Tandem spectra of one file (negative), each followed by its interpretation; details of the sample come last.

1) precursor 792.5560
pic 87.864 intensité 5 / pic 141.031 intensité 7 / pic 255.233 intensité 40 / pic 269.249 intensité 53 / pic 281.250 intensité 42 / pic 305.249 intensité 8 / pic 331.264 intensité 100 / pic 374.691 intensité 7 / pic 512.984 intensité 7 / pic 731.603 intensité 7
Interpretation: Likely formula C43H82NO8P ([M+Na-2H]-, ion C43H80NNaO8P-). This ion alone may not settle the call. (p = 0.71).
Peaks: 331.264 C22H35O2- | 305.249 C20H33O2- | 281.250 C18H33O2- | 269.249 C17H33O2- | 255.233 C16H31O2- | 141.031 C8H6NaO-

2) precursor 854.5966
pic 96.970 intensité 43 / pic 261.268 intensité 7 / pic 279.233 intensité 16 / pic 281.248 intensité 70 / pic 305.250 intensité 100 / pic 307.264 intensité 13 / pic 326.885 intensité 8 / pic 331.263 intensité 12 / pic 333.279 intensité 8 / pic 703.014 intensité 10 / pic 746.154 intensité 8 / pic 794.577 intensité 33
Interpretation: Likely formula C46H84NO8P ([M+HCOO]-, ion C47H85NO10P-). (p = 0.86).
Peaks: 333.279 C22H37O2- | 307.264 C20H35O2- | 305.250 C20H33O2- | 281.248 C18H33O2- | 279.233 C18H31O2- | 96.970 H2O4P-

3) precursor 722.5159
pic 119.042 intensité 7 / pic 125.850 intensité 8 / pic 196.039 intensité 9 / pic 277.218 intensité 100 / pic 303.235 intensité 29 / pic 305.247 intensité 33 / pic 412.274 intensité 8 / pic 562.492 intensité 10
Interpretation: Likely formula C41H74NO7P ([M-H]-, ion C41H73NO7P-). Class: Glycerophospholipids. (p = 0.85).
Peaks: 277.218 C18H29O2-

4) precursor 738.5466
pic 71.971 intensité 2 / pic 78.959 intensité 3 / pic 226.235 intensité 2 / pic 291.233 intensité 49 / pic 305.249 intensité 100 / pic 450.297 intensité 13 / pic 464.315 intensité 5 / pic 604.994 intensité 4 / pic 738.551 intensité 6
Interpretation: Likely formula C42H78NO7P ([M-H]-, ion C42H77NO7P-). Class: Glycerophospholipids. (p = 0.96).
Peaks: 738.551 C42H77NO7P- (precursor) | 464.315 C23H47NO6P- | 305.249 C20H33O2- | 291.233 C19H31O2-

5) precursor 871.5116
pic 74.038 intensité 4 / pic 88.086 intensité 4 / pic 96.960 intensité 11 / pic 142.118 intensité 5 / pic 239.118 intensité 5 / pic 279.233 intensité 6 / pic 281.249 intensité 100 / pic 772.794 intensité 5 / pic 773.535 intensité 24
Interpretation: Probably PI 34:1, C43H81O13P, as [M+Cl]-. This ion alone may not settle the call. (p = 0.71).
Peaks: 773.535 C43H78ClO9- (H3PO4 lost) | 281.249 C18H33O2- | 279.233 C18H31O2-

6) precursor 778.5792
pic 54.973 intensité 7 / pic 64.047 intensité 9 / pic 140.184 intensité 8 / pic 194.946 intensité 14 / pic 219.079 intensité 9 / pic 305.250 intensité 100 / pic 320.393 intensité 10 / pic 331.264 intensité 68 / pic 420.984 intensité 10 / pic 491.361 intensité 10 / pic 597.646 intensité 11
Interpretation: Probably PE O-40:5, C45H82NO7P, as [M-H]-. (p = 0.81).
Peaks: 331.264 C22H35O2- | 305.250 C20H33O2- | 219.079 C9H16O4P-

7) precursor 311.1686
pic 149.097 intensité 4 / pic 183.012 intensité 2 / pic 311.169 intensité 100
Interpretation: Ion formula probably C17H27O3S-. Class: Benzene and substituted derivatives. (p = 0.64).
Peaks: 311.169 C17H27O3S- (precursor) | 183.012 C8H7O3S- | 149.097 C10H13O-

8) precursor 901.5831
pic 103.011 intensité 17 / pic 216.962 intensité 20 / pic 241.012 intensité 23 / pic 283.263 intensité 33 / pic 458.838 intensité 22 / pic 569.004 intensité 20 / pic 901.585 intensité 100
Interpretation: Ion formula probably C48H86O13P-.

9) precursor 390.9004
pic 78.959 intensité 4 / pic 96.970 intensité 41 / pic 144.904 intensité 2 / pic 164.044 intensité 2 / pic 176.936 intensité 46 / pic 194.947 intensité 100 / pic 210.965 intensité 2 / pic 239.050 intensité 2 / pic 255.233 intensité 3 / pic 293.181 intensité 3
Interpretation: Likely inorganic or metal-containing ion. (p = 0.80).

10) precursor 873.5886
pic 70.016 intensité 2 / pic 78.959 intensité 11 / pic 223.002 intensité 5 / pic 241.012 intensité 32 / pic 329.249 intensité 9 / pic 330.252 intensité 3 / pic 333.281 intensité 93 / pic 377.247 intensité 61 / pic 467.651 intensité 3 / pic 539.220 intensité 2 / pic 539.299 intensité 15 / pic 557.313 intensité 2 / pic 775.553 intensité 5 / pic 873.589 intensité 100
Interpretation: Tentatively the lipid PI O-38:3 (C47H87O12P, [M-H]-). (p = 0.58).
Peaks: 873.589 C47H86O12P- (precursor) | 539.299 C25H48O10P- | 377.247 C19H38O5P- | 333.281 C22H37O2- | 329.249 C22H33O2- | 241.012 C6H10O8P- | 223.002 C6H8O7P- | 78.959 O3P-

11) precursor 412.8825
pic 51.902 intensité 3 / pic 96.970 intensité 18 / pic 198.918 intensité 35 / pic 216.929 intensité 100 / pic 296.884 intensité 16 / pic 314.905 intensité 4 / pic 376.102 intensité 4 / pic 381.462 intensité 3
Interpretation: Likely inorganic or metal-containing ion. (p = 0.80).

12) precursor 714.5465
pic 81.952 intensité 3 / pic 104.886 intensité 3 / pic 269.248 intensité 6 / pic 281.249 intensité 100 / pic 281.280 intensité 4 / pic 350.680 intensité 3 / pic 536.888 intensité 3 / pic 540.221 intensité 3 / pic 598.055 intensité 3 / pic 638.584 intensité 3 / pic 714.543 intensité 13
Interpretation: Likely formula C40H78NO7P ([M-H]-, ion C40H77NO7P-). This scan alone may not settle the call. (p = 0.92).
Peaks: 714.543 C40H77NO7P- (precursor) | 281.249 C18H33O2- | 269.248 C17H33O2-

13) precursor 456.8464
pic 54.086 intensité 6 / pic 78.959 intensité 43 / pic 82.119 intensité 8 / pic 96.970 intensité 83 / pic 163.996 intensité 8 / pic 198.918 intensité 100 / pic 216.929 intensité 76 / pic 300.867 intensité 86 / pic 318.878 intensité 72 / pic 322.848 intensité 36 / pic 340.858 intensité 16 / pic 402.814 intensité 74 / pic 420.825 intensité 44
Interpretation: Likely inorganic or metal-containing ion. (p = 0.80).

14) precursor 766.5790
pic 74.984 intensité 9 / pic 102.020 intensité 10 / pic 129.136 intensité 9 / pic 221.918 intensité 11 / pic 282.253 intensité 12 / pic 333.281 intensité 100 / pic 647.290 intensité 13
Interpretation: Ion formula probably C44H81NO7P-.
Peaks: 333.281 C22H37O2- | 102.020 C3H4NO3-

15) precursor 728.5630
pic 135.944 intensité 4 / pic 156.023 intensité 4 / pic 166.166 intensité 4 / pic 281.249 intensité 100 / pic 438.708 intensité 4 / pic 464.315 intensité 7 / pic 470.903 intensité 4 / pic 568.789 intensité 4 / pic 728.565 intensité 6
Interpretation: Likely formula C41H80NO7P ([M-H]-, ion C41H79NO7P-). Class: Glycerophospholipids. (p = 0.93).
Peaks: 728.565 C41H79NO7P- (precursor) | 464.315 C23H47NO6P- | 281.249 C18H33O2-

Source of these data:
Source: Homo sapiens
Instrument: Thermo Q Exactive Orbitrap
Material: LNCaP AI cells
Method: negative polarity, reversed-phase C18
Strain: LNCaP AI
Extract: butanol-methanol (1:1)
Sample: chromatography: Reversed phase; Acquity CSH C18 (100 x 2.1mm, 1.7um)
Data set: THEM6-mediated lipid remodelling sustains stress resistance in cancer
